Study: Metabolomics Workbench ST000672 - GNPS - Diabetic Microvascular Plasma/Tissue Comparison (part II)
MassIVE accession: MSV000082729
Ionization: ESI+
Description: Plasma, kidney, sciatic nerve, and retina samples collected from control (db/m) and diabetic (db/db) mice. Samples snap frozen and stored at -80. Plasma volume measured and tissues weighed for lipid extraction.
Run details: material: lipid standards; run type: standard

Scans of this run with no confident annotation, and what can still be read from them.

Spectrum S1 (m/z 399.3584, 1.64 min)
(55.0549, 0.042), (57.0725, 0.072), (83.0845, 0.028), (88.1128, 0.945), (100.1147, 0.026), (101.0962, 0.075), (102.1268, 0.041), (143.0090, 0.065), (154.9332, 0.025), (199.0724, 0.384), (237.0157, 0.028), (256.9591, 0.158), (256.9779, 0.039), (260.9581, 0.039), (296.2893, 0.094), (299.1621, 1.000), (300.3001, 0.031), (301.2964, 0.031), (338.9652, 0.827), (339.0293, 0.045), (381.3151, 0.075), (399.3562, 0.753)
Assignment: Ion formula probably C23H47N2O3+. This scan alone may not settle the call.

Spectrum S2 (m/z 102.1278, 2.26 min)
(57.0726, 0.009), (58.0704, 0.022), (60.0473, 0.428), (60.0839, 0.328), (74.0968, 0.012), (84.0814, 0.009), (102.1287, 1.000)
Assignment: Ion formula probably C6H16N+.

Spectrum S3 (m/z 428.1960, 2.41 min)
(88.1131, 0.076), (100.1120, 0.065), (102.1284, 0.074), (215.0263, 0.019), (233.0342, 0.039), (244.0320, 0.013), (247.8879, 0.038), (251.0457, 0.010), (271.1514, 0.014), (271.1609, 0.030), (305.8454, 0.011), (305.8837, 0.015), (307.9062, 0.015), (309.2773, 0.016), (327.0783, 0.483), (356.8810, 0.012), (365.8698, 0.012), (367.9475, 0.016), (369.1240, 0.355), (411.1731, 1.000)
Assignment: C24H31NO4P+; most likely C24H27O4P as [M+NH4]+. No structure assigned. Likely class: Organic phosphoric acids and derivatives. Estimated probability 0.93.
Chance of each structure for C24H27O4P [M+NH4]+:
  Bis(2-isopropylphenyl) phenyl phosphate, CC(C)c1ccccc1OP(=O)(Oc1ccccc1)Oc1ccccc1C(C)C: 0.21
  phenyl bis(4-propan-2-ylphenyl) phosphate, CC(C)c1ccc(OP(=O)(Oc2ccccc2)Oc2ccc(C(C)C)cc2)cc1: 0.05
  none of these: 0.74
Peak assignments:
  327.0783: C18H16O4P+
  369.1240: C21H22O4P+
  411.1731: C24H28O4P+

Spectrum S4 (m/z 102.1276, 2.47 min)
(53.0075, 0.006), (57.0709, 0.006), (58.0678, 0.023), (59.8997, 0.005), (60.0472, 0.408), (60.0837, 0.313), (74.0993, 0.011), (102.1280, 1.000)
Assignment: Ion formula probably C6H16N+.

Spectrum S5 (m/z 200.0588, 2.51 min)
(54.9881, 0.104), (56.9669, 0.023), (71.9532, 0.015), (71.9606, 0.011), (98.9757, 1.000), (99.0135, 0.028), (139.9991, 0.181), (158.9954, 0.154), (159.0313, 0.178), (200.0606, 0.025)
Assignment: Likely calcium adduct ion: CaC7H14NO3+. Estimated probability 0.58.

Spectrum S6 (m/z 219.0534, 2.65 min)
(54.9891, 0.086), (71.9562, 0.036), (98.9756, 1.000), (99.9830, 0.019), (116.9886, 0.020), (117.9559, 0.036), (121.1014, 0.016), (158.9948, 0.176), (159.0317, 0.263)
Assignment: Reads as metal adduct ion. Estimated probability 0.60.

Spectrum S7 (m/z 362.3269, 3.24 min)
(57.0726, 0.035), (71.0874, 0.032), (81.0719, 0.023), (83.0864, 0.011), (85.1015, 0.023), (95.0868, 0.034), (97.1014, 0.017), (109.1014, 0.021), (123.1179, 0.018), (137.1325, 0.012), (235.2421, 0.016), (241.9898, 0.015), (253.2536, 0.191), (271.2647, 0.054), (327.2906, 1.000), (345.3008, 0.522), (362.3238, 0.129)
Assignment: Likely the lipid MG 17:0 (C20H40O4, [M+NH4]+). Estimated probability 0.83.
Peak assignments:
  253.2536: C17H33O+
  271.2647: C17H35O2+
  327.2906: C20H39O3+
  345.3008: C20H41O4+
  362.3238: C20H44NO4+ precursor

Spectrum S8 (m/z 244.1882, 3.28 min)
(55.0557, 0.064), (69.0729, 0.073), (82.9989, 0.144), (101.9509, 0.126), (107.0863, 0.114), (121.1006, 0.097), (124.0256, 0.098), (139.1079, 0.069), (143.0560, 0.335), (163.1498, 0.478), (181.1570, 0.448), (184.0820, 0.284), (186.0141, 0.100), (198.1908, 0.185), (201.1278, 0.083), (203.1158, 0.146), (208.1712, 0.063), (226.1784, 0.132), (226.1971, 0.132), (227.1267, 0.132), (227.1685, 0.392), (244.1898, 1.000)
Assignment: Neutral losses: H2O to 226.1784.

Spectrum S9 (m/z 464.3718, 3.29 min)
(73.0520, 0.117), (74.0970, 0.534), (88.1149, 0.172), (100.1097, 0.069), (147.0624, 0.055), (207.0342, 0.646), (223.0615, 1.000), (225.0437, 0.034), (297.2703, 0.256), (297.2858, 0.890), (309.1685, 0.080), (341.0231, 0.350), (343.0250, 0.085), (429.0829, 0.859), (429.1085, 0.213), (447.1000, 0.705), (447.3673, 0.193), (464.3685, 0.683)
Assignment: Reads as siloxane background ion. Estimated probability 0.95.

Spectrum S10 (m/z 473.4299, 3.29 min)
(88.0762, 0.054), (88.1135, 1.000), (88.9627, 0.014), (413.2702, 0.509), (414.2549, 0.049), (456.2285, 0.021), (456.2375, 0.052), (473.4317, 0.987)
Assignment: By mass alone: 88.1135 C5H14N+, 88.0762 C4H10NO+.

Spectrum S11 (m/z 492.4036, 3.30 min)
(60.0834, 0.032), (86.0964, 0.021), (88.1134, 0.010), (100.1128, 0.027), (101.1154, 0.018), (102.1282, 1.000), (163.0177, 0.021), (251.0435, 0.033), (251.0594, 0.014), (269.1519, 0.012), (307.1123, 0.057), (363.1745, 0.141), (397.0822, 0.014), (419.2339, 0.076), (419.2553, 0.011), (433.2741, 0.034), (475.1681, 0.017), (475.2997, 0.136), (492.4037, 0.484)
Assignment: By mass alone: 102.1282 C6H16N+. Candidate ion formulas, none certain: C30H54NO4+ (score 0.27, explains 41%).

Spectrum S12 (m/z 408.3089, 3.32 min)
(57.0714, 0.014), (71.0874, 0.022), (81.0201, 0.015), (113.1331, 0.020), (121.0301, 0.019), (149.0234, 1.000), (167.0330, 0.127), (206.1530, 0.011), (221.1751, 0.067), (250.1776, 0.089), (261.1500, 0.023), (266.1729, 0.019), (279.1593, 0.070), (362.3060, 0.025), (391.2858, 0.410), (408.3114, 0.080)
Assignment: C24H42NO4+; most likely C24H38O4 as [M+NH4]+. No structure assigned. Likely class: Benzene and substituted derivatives. Estimated probability 0.87.
Chance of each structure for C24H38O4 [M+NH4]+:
  Bis(2-ethylhexyl) terephthalate, CCCCC(CC)COC(=O)c1ccc(C(=O)OCC(CC)CCCC)cc1: 0.30
  bis(2-ethylhexyl) benzene-1,3-dicarboxylate, CCCCC(CC)COC(=O)c1cccc(C(=O)OCC(CC)CCCC)c1: 0.09
  dioctyl benzene-1,4-dicarboxylate, CCCCCCCCOC(=O)c1ccc(C(=O)OCCCCCCCC)cc1: 0.06
  bis(6-methylheptyl) benzene-1,3-dicarboxylate, CC(C)CCCCCOC(=O)c1cccc(C(=O)OCCCCCC(C)C)c1: 0.04
  dioctyl benzene-1,3-dicarboxylate, CCCCCCCCOC(=O)c1cccc(C(=O)OCCCCCCCC)c1: 0.04
  none of these: 0.47
Peak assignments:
  149.0234: C8H5O3+
  221.1751: C11H25O4+
  279.1593: C16H23O4+
  391.2858: C24H39O4+
  408.3114: C24H42NO4+ precursor

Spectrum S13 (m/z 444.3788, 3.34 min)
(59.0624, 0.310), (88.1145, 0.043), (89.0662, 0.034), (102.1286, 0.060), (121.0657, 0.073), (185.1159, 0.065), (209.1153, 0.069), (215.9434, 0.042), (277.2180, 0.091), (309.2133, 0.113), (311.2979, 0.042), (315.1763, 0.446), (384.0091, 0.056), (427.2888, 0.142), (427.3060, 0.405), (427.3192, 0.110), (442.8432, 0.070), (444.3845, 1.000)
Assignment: By mass alone: 121.0657 C8H9O+, 102.1286 C6H16N+.

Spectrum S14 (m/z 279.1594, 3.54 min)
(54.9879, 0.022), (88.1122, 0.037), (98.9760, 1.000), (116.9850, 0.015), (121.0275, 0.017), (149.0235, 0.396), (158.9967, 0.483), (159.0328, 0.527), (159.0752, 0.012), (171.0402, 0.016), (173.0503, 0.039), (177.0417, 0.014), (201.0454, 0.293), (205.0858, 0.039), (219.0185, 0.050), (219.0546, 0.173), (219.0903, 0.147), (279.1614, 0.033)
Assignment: Likely calcium adduct ion: CaC10H27N2O4+. Estimated probability 0.73.

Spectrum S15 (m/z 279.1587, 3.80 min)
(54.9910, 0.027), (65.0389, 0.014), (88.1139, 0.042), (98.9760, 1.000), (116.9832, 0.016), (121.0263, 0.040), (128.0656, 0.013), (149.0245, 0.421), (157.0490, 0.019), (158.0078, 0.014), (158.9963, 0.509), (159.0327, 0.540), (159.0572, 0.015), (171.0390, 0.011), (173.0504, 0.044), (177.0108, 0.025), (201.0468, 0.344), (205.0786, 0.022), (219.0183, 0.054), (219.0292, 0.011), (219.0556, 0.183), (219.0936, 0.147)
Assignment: Ion formula probably C16H23O4+. Possibly formed in the source. Much of the strong signal is not assigned to this ion.

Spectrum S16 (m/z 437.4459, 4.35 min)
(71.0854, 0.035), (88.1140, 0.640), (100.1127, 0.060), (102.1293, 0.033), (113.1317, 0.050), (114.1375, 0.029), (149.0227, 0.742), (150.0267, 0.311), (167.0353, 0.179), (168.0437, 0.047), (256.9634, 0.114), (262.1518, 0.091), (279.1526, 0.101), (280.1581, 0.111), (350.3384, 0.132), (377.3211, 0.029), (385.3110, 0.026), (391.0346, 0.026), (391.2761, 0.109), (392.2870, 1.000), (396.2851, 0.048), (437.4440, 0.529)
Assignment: Ion formula probably C28H57N2O+. This scan alone may not settle the call.

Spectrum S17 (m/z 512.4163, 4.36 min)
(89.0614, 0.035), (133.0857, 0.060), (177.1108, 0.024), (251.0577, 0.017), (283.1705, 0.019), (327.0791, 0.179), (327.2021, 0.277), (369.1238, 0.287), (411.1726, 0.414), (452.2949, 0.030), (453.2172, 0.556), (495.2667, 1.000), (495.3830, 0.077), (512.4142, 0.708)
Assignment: Ion formula probably C26H58NO8+. This scan alone may not settle the call. Much of the strong signal is not assigned to this ion.

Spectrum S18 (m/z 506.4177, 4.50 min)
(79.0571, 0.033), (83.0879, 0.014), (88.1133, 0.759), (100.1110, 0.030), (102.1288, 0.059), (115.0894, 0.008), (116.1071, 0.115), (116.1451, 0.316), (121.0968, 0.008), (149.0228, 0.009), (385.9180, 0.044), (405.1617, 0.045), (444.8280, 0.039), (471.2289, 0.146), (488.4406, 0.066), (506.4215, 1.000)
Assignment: By mass alone: 102.1288 C6H16N+, 88.1133 C5H14N+.

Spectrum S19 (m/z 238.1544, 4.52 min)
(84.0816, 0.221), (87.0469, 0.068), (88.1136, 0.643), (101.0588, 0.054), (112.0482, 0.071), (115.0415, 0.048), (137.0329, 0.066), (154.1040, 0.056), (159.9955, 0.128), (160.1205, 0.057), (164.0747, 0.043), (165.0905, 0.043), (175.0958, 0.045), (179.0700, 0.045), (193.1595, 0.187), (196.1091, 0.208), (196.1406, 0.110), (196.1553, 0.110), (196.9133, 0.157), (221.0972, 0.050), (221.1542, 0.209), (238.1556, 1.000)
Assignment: Neutral losses: C3H6 to 196.1091. By mass alone: 84.0816 C5H10N+. Possible markers: 84.0816 (lysine or pipecolate immonium).

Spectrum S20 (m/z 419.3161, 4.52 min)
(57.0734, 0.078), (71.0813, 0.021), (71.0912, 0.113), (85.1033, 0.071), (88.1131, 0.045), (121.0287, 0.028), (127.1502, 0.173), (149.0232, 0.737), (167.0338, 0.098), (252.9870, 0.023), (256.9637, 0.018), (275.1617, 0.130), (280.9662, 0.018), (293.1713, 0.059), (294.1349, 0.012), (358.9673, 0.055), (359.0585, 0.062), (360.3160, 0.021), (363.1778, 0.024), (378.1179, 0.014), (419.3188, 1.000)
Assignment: Ion formula probably C26H43O4+. Likely class: Benzene and substituted derivatives. This scan alone may not settle the call. Estimated probability 0.68.
Chance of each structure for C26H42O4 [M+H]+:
  Diisononyl phthalate, CC(C)CCCCCCOC(=O)c1ccccc1C(=O)OCCCCCCC(C)C: 0.09
  bis(4,6-dimethylheptyl) benzene-1,2-dicarboxylate, CC(C)CC(C)CCCOC(=O)c1ccccc1C(=O)OCCCC(C)CC(C)C: 0.03
  none of these: 0.88
Peak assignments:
  149.0232: C8H5O3+
  167.0338: C8H7O4+
  419.3188: C26H43O4+ precursor

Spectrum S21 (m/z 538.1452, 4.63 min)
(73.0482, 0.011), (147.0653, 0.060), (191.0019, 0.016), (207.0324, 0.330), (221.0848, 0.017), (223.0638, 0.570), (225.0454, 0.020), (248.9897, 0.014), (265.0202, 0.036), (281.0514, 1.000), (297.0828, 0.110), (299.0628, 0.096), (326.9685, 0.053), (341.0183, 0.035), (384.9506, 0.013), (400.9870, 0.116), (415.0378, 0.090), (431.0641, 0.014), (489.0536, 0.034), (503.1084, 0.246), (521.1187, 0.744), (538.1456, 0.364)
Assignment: Reads as siloxane background ion. Estimated probability 0.95.

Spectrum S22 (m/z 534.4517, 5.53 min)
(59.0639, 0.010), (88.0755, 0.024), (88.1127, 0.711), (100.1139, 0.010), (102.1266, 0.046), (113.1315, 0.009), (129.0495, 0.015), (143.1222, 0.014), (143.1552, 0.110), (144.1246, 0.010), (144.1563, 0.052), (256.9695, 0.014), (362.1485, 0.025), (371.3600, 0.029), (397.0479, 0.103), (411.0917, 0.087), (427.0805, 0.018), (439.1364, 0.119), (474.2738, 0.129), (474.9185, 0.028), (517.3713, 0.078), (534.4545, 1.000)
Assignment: By mass alone: 143.1552 C8H19N2+, 88.1127 C5H14N+.
